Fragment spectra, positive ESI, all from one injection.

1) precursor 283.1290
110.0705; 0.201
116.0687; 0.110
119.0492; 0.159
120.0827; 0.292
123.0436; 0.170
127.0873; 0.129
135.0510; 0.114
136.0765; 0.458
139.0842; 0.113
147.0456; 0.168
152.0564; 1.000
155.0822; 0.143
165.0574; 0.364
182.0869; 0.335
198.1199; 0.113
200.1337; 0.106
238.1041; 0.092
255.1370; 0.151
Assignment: Best ion formula, uncertain: C13H19N2O5+. This scan alone may not settle the call. It comes off at 1.1 min.

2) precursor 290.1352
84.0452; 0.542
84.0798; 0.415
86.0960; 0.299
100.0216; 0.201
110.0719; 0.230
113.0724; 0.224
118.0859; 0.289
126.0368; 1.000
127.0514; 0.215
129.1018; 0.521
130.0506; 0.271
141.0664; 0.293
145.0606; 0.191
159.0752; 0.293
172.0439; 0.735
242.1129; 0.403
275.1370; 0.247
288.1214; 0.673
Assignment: Best ion formula, uncertain: C11H20N3O6+. This scan alone may not settle the call. It comes off at 1.0 min.

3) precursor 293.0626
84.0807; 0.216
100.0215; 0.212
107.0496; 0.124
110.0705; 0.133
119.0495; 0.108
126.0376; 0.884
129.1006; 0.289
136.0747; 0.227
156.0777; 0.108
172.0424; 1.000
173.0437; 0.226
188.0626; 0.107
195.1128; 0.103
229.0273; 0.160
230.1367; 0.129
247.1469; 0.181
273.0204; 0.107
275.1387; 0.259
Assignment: Best ion formula, uncertain: C10H17N2O4S2+. Confidence 0.53. It comes off at 1.0 min.
Assigned peaks: 229.0273 = C8H9N2O4S+ loss of C2H8S; 195.1128 = C10H15N2O2+ loss of H2O2S2; 172.0424 = C7H10NO2S+; 136.0747 = C8H10NO+; 126.0376 = C6H8NS+; 119.0495 = C8H7O+; 107.0496 = C7H7O+; 100.0215 = C4H6NS+; 84.0807 = C5H10N+

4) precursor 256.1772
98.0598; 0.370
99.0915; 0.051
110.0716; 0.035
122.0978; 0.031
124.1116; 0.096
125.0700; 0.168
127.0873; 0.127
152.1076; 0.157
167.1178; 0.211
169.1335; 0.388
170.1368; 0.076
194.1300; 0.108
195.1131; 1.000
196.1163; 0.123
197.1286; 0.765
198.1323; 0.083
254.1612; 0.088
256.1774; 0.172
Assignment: Best ion formula, uncertain: C11H22N5O2+. Likely class: Carboxylic acids and derivatives. Confidence 0.67. It comes off at 1.1 min.
Assigned peaks: 256.1774 = precursor; 197.1286 = C10H17N2O2+ loss of CH5N3; 195.1131 = C10H15N2O2+ loss of CH7N3; 169.1335 = C9H17N2O+ loss of C2H5N3O; 167.1178 = C9H15N2O+ loss of C2H7N3O; 152.1076 = C9H14NO+; 127.0873 = C6H11N2O+; 125.0700 = C6H9N2O+; 124.1116 = C8H14N+; 99.0915 = C5H11N2+; 98.0598 = C5H8NO+
Candidates for C11H21N5O2 [M+H]+, with the chance of each: 16% CC(C)C1NC(=O)C(CCCNC(=N)N)NC1=O (in silico); 84% something else

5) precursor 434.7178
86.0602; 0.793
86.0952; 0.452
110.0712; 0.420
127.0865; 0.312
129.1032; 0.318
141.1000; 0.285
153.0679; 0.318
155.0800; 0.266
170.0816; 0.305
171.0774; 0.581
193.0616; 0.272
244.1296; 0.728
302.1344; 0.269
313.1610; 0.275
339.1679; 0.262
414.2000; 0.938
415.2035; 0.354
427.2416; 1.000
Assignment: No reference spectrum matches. No confident formula. Low-mass fragments fit 170.0816 C8H12NO3+, 86.0602 C4H8NO+. It comes off at 1.0 min.

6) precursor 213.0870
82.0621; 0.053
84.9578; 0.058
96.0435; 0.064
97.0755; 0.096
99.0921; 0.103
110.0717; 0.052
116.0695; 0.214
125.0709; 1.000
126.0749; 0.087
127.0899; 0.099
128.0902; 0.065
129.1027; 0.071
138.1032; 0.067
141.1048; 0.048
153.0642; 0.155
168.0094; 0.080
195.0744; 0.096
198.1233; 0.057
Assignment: Likely formula C9H12N2O4 ([M+H]+, ion C9H13N2O4+). Confidence 0.73. It comes off at 1.1 min.
Assigned peaks: 129.1027 = C6H13N2O+ loss of C3O3; 125.0709 = C6H9N2O+ loss of C3H4O3; 116.0695 = C5H10NO2+ loss of C4H3NO2; 99.0921 = C5H11N2+; 97.0755 = C5H9N2+; 96.0435 = C5H6NO+

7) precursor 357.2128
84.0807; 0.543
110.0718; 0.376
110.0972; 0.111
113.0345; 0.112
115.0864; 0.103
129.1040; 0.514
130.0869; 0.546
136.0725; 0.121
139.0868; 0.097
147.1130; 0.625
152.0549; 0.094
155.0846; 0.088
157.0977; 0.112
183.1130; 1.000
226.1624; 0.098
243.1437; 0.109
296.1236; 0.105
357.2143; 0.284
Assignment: Best ion formula, uncertain: C16H29N4O5+. Confidence 0.54. It comes off at 1.0 min.
Assigned peaks: 357.2143 = precursor; 243.1437 = C10H19N4O3+; 183.1130 = C9H15N2O2+; 157.0977 = C7H13N2O2+; 155.0846 = C12H11+; 152.0549 = C4H10NO5+; 147.1130 = C6H15N2O2+; 139.0868 = C7H11N2O+; 130.0869 = C6H12NO2+; 115.0864 = C5H11N2O+; 113.0345 = C4H5N2O2+; 110.0972 = C7H12N+; 110.0718 = C5H8N3+; 84.0807 = C5H10N+

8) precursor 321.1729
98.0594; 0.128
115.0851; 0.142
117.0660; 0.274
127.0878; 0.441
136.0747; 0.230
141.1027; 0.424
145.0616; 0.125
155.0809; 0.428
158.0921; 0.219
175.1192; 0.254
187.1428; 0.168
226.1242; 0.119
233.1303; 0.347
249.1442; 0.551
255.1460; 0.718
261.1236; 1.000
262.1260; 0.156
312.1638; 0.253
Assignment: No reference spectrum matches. No confident formula. Low-mass fragments fit 141.1027 C7H13N2O+. It comes off at 1.0 min.

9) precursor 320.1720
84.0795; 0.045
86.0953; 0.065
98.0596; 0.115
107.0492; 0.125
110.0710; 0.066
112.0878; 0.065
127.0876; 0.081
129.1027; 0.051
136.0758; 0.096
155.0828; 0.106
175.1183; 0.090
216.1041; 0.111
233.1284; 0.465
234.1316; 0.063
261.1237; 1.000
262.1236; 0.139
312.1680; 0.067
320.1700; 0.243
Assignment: Tentatively N=C(N)NCCCC1NC(=O)C(Cc2ccc(O)cc2)NC1=O or a related isomer (C15H21N5O3, [M+H]+). Confidence 0.67. It comes off at 1.0 min.
Assigned peaks: 320.1700 = precursor; 261.1237 = C14H17N2O3+ loss of CH5N3; 233.1284 = C13H17N2O2+ loss of C2H5N3O; 175.1183 = C6H15N4O2+; 136.0758 = C8H10NO+; 129.1027 = C6H13N2O+; 110.0710 = C5H8N3+; 107.0492 = C7H7O+; 98.0596 = C5H8NO+
Candidates for C15H21N5O3 [M+H]+, with the chance of each: 67% N=C(N)NCCCC1NC(=O)C(Cc2ccc(O)cc2)NC1=O; 33% something else

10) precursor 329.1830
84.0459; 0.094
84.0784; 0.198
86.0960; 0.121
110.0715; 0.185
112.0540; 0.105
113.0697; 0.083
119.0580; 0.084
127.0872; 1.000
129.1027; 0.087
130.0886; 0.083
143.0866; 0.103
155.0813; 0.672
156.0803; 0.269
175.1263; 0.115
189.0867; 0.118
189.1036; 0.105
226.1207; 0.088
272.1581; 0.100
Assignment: Best ion formula, uncertain: C14H25N4O5+. This scan alone may not settle the call. Confidence 0.88. It comes off at 1.1 min.
Assigned peaks: 189.0867 = C7H13N2O4+; 156.0803 = C11H10N+; 155.0813 = C7H11N2O2+; 129.1027 = C6H13N2O+; 127.0872 = C6H11N2O+; 110.0715 = C5H8N3+; 86.0960 = C5H12N+

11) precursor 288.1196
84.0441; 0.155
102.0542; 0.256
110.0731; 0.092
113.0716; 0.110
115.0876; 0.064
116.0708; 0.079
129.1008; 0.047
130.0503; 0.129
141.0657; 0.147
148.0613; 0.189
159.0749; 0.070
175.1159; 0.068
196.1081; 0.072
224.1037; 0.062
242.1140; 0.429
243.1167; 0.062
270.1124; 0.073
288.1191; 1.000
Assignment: Likely formula C11H17N3O6 ([M+H]+, ion C11H18N3O6+). Confidence 0.73. It comes off at 1.0 min.
Assigned peaks: 288.1191 = precursor; 242.1140 = C10H16N3O4+ loss of CH2O2; 224.1037 = C10H14N3O3+ loss of CH2O2 + H2O; 196.1081 = C9H14N3O2+ loss of C2H4O4; 148.0613 = C5H10NO4+; 141.0657 = C6H9N2O2+; 130.0503 = C5H8NO3+; 116.0708 = C5H10NO2+; 113.0716 = C5H9N2O+; 102.0542 = C4H8NO2+; 84.0441 = C4H6NO+
Candidates for C11H17N3O6 [M+H]+, with the chance of each: 32% 2-[(2-oxopiperidin-3-yl)carbamoylamino]pentanedioic acid, O=C(O)CCC(NC(=O)NC1CCCNC1=O)C(=O)O; 68% something else

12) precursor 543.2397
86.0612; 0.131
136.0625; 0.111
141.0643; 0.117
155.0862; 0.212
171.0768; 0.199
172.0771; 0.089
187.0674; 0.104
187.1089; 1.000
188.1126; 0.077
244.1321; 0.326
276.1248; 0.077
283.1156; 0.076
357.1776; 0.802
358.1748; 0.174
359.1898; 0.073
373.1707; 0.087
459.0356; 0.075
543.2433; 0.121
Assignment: Likely formula C22H34N6O10 ([M+H]+, ion C22H35N6O10+). Confidence 0.86. It comes off at 1.1 min.
Assigned peaks: 543.2433 = precursor; 373.1707 = C15H25N4O7+; 358.1748 = C19H24N3O4+; 357.1776 = C15H25N4O6+; 283.1156 = C10H15N6O4+; 276.1248 = C16H14N5+; 244.1321 = C15H18NO2+; 171.0768 = C7H11N2O3+; 155.0862 = C12H11+; 136.0625 = C5H6N5+

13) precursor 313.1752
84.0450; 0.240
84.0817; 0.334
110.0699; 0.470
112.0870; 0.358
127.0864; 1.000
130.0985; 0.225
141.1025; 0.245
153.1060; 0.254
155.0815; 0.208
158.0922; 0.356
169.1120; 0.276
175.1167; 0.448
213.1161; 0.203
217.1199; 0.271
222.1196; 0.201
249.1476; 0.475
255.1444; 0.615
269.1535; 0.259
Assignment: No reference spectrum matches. No confident formula. Low-mass fragments fit 155.0815 C7H11N2O2+, 141.1025 C7H13N2O+, 84.0817 C5H10N+, 84.0450 C4H6NO+. Often a marker: 84.0817 (lysine or pipecolate immonium), 84.0450 (glutamate or glutamine fragment); isomers are possible. It comes off at 1.0 min.

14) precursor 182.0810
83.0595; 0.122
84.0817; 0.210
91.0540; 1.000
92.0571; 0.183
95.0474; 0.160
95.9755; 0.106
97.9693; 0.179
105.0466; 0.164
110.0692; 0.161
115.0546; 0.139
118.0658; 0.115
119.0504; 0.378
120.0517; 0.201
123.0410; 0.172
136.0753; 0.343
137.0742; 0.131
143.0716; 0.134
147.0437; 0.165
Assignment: Composition C9H12NO3+; not identified further. It comes off at 1.0 min.

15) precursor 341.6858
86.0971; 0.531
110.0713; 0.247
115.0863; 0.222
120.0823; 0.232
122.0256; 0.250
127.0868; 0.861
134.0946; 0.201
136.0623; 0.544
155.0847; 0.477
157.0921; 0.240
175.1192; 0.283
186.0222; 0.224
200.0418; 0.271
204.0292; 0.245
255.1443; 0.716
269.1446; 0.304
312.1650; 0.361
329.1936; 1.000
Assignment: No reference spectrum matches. No confident formula. Low-mass fragments fit 127.0868 C6H11N2O+, 115.0863 C5H11N2O+, 86.0971 C5H12N+. Often a marker: 86.0971 (leucine or isoleucine immonium); isomers are possible. It comes off at 1.0 min.

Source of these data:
Acquired on: maXis
Method: polar C18 reverse phase, positive ESI, maXis Q-ToF
Run type: medium control
Time: 72 h anaerobic incubation
Extract: methanol
Study: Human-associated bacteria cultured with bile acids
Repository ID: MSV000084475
